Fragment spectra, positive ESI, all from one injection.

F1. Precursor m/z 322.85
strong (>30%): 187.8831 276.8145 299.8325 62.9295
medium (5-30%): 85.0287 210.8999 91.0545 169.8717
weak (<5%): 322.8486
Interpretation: Likely inorganic or metal-containing ion. Estimated probability 0.80. Eluted at 7.2 min.

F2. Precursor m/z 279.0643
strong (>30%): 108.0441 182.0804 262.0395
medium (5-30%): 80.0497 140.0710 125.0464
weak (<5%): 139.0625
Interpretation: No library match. No formula scored well. Small ions: 140.0710 C7H10NO2+, 108.0441 C6H6NO+, 80.0497 C5H6N+. Eluted at 7.2 min.

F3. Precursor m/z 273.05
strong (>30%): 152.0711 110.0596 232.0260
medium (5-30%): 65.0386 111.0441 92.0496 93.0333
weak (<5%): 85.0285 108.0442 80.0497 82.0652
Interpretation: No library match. No formula scored well. Small ions: 111.0441 C6H7O2+, 93.0333 C6H5O+, 92.0496 C6H6N+, 65.0386 C5H5+. Eluted at 7.2 min.

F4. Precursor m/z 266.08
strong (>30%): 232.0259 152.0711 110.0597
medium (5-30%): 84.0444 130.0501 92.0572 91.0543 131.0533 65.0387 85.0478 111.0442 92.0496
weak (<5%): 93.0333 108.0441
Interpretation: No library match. No formula scored well. Small ions: 152.0711 C8H10NO2+, 130.0501 C5H8NO3+, 111.0442 C6H7O2+, 110.0597 C6H8NO+, 92.0496 C6H6N+, 91.0543 C7H7+, 84.0444 C4H6NO+, 65.0387 C5H5+. Eluted at 7.2 min.

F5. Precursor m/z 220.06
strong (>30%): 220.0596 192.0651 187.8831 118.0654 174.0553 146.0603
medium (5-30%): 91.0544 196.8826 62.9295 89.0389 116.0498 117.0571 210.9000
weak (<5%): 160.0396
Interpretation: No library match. No formula scored well. Small ions: 118.0654 C8H8N+, 116.0498 C8H6N+, 91.0544 C7H7+, 89.0389 C7H5+. Eluted at 7.2 min.

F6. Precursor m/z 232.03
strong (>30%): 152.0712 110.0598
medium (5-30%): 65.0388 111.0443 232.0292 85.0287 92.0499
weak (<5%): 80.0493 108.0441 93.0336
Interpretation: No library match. No formula scored well. Small ions: 152.0712 C8H10NO2+. Eluted at 7.2 min.

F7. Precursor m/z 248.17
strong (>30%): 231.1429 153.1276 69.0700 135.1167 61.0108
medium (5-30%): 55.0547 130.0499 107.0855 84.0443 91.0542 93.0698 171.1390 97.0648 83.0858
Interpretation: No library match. No formula scored well. Small ions: 83.0858 C6H11+, 55.0547 C4H7+. Eluted at 7.2 min.

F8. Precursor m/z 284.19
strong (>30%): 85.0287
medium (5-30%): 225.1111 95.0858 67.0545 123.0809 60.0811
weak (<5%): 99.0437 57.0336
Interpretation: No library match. No formula scored well. Small ions: 95.0858 C7H11+, 67.0545 C5H7+, 60.0811 C3H10N+. Eluted at 7.2 min.

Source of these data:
Organism or sample type: Homo sapiens
MS platform: Q Exactive
Sample metadata: extract: chloroform/methanol/water (1:3:1); smoking: NonSmoker; clinical group: resistant hypertension patients; material: urine; method: pHILIC, Q Exactive, positive mode MS/MS
Project: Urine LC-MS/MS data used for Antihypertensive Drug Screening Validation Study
